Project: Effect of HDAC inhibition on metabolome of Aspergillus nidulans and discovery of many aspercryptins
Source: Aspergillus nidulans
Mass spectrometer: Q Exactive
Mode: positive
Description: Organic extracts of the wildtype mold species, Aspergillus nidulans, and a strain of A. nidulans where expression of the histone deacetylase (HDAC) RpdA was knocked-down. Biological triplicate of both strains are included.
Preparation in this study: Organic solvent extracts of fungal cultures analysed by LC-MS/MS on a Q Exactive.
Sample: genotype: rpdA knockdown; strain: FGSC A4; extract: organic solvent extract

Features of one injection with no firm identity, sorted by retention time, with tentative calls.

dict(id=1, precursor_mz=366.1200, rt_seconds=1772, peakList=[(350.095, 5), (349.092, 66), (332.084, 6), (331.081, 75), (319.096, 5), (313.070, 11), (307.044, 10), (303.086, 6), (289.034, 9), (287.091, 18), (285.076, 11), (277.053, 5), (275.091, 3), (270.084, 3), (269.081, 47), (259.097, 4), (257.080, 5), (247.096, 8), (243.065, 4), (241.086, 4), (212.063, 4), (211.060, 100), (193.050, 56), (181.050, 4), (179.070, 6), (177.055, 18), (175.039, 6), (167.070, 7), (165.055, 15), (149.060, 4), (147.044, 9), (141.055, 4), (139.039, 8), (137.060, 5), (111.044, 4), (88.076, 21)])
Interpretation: Ranked ion formulas (unconfirmed): C17H20NO8+, score 0.53. Under C17H20NO8+: fragments: 349.092 C17H17O8+, 331.081 C17H15O7+, 313.070 C17H13O6+, 307.044 C14H11O8+, 303.086 C16H15O6+, 289.034 C14H9O7+, 287.091 C16H15O5+, 285.076 C16H13O5+, 269.081 C16H13O4+, 257.080 C15H13O4+, 247.096 C14H15O4+, 243.065 C14H11O4+, 241.086 C15H13O3+, 211.060 C10H11O5+, 193.050 C10H9O4+, 179.070 C10H11O3+, 177.055 C10H9O3+, 175.039 C10H7O3+, 167.070 C9H11O3+, 165.055 C9H9O3+, 147.044 C9H7O2+, 141.055 C7H9O3+, 139.039 C7H7O3+, 137.060 C8H9O2+.

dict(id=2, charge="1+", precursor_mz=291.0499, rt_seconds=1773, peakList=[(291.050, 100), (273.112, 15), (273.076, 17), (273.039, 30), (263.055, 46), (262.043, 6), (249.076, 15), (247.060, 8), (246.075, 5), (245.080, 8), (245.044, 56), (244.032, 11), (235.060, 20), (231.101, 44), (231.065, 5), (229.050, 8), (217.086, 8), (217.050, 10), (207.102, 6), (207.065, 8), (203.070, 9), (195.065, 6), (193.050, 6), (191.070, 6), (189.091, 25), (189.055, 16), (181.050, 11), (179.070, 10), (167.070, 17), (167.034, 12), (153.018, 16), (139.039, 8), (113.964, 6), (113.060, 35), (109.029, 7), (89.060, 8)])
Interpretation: Ion C14H11O7+, likely [M+H]+ of C14H10O7; structure open.
Fragment ions: 291.050 C14H11O7+ precursor; 273.039 C14H9O6+ loss of H2O; 263.055 C13H11O6+ loss of CO; 247.060 C13H11O5+ loss of CO2; 245.044 C13H9O5+ loss of CH2O2; 235.060 C12H11O5+ loss of C2O2; 229.050 C13H9O4+ loss of CH2O3; 217.050 C12H9O4+ loss of C2H2O3; 207.065 C11H11O4+ loss of C3O3; 203.070 C12H11O3+ loss of C2O4; 193.050 C10H9O4+ loss of C4H2O3; 191.070 C11H11O3+ loss of C3O4; 189.055 C11H9O3+ loss of C3H2O4; 167.034 C8H7O4+ loss of C6H4O3; 153.018 C7H5O4+ loss of C7H6O3; 139.039 C7H7O3+ loss of C7H4O4; 109.029 C6H5O2+ loss of C8H6O5

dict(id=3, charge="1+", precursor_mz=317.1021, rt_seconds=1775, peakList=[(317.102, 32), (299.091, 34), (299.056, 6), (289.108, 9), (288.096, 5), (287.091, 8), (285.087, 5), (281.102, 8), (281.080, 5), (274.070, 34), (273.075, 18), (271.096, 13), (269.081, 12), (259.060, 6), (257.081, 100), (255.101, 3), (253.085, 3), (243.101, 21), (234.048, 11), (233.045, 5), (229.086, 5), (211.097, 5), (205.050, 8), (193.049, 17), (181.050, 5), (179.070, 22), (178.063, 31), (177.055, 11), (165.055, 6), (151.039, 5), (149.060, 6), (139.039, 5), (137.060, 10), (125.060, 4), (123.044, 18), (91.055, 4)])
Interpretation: Ion C17H17O6+, likely [M+H]+ of C17H16O6; structure open.
Fragment ions: 317.102 C17H17O6+ precursor; 299.091 C17H15O5+ loss of H2O; 289.108 C16H17O5+ loss of CO; 287.091 C16H15O5+ loss of CH2O; 273.075 C15H13O5+ loss of C2H4O; 271.096 C16H15O4+ loss of CH2O2; 269.081 C16H13O4+ loss of CH4O2; 259.060 C14H11O5+ loss of C3H6O; 257.081 C15H13O4+ loss of C2H4O2; 243.101 C15H15O3+ loss of C2H2O3; 233.045 C12H9O5+ loss of C5H8O; 229.086 C14H13O3+ loss of C3H4O3; 205.050 C11H9O4+ loss of C6H8O2; 193.049 C10H9O4+ loss of C7H8O2; 181.050 C9H9O4+ loss of C8H8O2; 179.070 C10H11O3+ loss of C7H6O3; 178.063 C10H10O3+•; 177.055 C10H9O3+ loss of C7H8O3; 165.055 C9H9O3+ loss of C8H8O3; 151.039 C8H7O3+ loss of C9H10O3; 149.060 C9H9O2+ loss of C8H8O4; 139.039 C7H7O3+ loss of C10H10O3; 137.060 C8H9O2+ loss of C9H8O4; 123.044 C7H7O2+ loss of C10H10O4; 91.055 C7H7+

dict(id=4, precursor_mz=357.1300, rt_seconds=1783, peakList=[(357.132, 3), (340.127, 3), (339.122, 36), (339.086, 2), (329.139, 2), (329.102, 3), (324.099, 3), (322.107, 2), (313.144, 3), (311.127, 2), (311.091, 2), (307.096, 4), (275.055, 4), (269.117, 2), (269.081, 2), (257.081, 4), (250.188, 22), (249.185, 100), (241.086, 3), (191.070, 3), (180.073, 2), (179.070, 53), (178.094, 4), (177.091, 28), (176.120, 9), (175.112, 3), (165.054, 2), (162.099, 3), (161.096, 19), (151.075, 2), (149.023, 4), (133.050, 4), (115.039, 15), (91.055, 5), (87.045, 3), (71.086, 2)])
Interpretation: Possibly a dimer of the ion at 179.070. Small ions: 115.039 C5H7O3+. Ranked ion formulas (unconfirmed): C16H25N2O3S2+, score 0.15.

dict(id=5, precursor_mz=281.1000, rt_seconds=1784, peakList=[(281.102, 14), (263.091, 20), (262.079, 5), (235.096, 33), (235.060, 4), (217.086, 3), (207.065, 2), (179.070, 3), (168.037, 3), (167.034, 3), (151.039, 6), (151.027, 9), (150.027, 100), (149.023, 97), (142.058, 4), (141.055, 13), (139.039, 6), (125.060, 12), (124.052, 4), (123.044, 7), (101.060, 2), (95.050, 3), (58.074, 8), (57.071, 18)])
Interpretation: The ion is C12H18NaO6+. This ion alone may not settle the call.

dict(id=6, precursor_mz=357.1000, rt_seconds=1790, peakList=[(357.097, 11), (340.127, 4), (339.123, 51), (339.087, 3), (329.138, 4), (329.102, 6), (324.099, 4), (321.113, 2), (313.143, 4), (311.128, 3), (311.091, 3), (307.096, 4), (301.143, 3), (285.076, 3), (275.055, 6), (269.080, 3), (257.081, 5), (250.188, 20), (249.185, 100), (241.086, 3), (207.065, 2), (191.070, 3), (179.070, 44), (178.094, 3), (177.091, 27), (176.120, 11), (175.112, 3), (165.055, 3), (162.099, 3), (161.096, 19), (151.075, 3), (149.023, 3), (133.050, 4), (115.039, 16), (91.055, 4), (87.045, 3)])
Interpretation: Likely metal adduct ion.

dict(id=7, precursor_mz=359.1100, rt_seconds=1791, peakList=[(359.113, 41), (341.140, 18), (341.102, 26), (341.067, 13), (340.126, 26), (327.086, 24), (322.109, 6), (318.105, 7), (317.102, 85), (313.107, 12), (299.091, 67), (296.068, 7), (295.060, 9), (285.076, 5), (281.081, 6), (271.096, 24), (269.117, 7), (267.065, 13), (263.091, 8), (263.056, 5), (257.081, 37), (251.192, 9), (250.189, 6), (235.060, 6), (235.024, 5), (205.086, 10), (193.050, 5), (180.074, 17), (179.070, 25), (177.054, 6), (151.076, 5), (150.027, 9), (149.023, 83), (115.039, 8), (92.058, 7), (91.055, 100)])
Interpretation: Ranked ion formulas (unconfirmed): C17H20NaO7+, score 0.56. The first would be C17H20O7 as [M+Na]+. Under C17H20NaO7+: fragments: 341.102 C17H18NaO6+, 327.086 C16H16NaO6+, 285.076 C16H13O5+, 281.081 C17H13O4+, 271.096 C16H15O4+, 267.065 C16H11O4+, 263.056 C13H11O6+, 257.081 C15H13O4+, 235.060 C12H11O5+, 235.024 C11H7O6+, 205.086 C12H13O3+, 193.050 C10H9O4+, 179.070 C10H11O3+, 177.054 C10H9O3+, 151.076 C9H11O2+, 149.023 C8H5O3+, 115.039 C5H7O3+, 91.055 C7H7+.

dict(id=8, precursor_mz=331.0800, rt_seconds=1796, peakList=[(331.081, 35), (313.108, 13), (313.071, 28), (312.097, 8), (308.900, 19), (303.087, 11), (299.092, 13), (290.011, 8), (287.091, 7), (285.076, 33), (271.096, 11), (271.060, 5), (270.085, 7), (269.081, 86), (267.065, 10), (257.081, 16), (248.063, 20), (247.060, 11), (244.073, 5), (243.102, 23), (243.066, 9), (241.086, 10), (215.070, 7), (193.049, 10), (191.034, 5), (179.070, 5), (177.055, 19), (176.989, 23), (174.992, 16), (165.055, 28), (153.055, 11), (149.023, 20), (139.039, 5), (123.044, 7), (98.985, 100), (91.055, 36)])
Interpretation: Mass differences fit H2O to 313.071, CO to 303.087, CH2O2 to 285.076, C2H2O3 to 257.081. Small ions: 91.055 C7H7+. Possible markers: 91.055 (benzyl or tropylium). Ranked ion formulas (unconfirmed): C11H16N4O6P+, score 0.11.

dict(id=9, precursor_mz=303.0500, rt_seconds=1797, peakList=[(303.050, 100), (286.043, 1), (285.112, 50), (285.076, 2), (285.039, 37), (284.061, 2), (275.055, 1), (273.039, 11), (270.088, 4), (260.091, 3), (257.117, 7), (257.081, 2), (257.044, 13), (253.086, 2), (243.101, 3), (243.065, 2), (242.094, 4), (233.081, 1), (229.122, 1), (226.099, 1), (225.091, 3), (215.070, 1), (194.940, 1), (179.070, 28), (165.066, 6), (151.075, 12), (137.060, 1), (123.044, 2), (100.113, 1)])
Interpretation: The ion is C15H11O7+.

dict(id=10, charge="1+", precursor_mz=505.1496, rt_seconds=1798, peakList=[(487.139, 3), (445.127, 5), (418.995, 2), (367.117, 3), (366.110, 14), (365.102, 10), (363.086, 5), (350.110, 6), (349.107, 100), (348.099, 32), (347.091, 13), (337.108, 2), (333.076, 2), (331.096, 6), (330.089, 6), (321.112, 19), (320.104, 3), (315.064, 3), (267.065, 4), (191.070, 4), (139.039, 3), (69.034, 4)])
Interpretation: Ion C28H25O9+, likely [M+H]+ of C28H24O9; structure open.
Fragment ions: 445.127 C26H21O7+ loss of C2H4O2; 366.110 C21H18O6+•; 365.102 C21H17O6+ loss of C7H8O3; 363.086 C21H15O6+ loss of C7H10O3; 349.107 C21H17O5+ loss of C7H8O4; 348.099 C21H16O5+•; 347.091 C21H15O5+ loss of C7H10O4; 331.096 C21H15O4+ loss of C7H10O5; 321.112 C20H17O4+ loss of C8H8O5

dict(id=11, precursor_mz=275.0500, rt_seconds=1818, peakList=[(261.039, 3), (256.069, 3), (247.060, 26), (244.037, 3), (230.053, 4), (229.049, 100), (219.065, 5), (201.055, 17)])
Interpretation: Likely metal adduct ion.

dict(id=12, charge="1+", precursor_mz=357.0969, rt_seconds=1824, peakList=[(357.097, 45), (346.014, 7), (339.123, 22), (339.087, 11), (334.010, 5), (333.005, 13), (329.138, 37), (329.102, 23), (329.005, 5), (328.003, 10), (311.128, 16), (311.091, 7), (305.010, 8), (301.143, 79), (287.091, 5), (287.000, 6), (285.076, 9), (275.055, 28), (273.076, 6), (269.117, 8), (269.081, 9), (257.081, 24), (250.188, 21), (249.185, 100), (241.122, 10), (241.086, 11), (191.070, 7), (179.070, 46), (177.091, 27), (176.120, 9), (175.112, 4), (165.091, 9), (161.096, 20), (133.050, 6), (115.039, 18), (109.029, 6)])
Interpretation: Ion C19H17O7+, likely [M+H]+ of C19H16O7; structure open. Much of the strong signal is not assigned to this ion.

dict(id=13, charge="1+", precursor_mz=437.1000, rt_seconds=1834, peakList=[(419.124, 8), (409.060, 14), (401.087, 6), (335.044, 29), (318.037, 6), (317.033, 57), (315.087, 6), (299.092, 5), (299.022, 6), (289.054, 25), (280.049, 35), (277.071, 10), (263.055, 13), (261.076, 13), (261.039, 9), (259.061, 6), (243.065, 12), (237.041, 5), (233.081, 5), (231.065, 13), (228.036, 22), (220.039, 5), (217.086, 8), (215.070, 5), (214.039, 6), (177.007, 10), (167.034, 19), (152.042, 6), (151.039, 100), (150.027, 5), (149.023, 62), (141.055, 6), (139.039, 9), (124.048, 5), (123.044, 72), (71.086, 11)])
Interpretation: Ion formula probably C22H22KO7+.
Fragment ions: 280.049 C15H13KO3+•; 261.076 C14H13O5+ loss of C8H9KO2; 261.039 C13H9O6+ loss of C9H13KO; 259.061 C14H11O5+ loss of C8H11KO2; 243.065 C14H11O4+ loss of C8H11KO3; 237.041 C11H9O6+; 233.081 C13H13O4+; 231.065 C13H11O4+; 217.086 C13H13O3+; 215.070 C13H11O3+; 167.034 C8H7O4+; 151.039 C8H7O3+; 149.023 C8H5O3+; 141.055 C7H9O3+; 139.039 C7H7O3+; 123.044 C7H7O2+; 71.086 C5H11+

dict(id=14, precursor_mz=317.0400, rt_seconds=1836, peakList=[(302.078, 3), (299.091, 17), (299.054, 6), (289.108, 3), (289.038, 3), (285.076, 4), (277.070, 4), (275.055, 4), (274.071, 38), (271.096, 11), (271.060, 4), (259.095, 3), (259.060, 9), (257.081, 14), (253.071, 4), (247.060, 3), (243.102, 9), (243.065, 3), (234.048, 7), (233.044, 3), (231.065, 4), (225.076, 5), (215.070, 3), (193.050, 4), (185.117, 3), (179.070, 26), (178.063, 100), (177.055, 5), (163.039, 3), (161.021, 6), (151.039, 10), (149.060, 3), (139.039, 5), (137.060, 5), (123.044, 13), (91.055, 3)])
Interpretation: Reads as calcium adduct ion (CaC14H15NO3S+).

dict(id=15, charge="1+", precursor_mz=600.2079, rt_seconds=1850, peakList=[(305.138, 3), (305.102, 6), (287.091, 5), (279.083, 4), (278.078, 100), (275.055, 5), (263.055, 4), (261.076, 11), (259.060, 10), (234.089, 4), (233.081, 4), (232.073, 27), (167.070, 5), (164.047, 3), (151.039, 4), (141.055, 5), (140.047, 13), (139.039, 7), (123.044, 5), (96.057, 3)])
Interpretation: Ranked ion formulas (unconfirmed): C30H34NO12+, score 0.63; C23H39NO15P+, score 0.09. Under C30H34NO12+: assigned ions: 305.102 C16H17O6+, 287.091 C16H15O5+, 275.055 C14H11O6+, 261.076 C14H13O5+, 259.060 C14H11O5+, 167.070 C9H11O3+, 141.055 C7H9O3+, 139.039 C7H7O3+, 123.044 C7H7O2+.

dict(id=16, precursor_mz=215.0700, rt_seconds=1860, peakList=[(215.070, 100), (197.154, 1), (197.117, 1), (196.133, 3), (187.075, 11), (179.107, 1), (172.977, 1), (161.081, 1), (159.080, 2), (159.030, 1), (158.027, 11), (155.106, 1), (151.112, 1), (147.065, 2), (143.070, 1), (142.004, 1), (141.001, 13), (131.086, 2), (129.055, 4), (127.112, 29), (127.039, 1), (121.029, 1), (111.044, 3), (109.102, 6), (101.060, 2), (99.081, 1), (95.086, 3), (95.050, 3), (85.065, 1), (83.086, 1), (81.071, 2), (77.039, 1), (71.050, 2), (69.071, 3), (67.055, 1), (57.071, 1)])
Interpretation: The ion is C13H11O3+. This ion alone may not settle the call.
